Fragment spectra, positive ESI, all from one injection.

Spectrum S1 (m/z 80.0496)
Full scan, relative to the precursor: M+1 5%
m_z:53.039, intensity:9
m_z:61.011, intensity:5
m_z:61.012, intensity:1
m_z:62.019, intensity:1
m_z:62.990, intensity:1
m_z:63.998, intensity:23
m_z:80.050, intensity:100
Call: Tentative composition C5H6N+. Elutes at 10.2 min. Energy setting: 35.

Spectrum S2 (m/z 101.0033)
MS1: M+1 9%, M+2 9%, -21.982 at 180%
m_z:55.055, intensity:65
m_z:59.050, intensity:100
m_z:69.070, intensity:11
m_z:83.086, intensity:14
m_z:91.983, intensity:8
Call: The ion is C2H6NaOS+. Another ion of the same compound would help confirm this. Some main peaks are unassigned, so the spectrum may be mixed. Elutes at 10.2 min. Energy setting: 35.

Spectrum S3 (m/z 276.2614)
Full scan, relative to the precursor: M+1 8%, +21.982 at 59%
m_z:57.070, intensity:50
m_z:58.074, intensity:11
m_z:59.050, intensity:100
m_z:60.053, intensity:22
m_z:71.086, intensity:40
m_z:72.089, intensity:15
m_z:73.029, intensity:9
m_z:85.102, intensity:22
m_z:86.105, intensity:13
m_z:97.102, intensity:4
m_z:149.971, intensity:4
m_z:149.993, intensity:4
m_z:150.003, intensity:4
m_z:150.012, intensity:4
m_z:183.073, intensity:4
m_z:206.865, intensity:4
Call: Ion C16H35O3+, likely [M+H]+ of C16H34O3; structure open. What was isolated is the M+1 isotope of that ion. Elutes at 10.2 min. Energy setting: 35.

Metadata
Organism: Vibrio cholerae
Instrument: Thermo Fusion Orbitrap
Run details: material: bacterial cells; genotype: wild type; method: rp pos; strain: N16961 background; sample source: Bacterial origin
Title: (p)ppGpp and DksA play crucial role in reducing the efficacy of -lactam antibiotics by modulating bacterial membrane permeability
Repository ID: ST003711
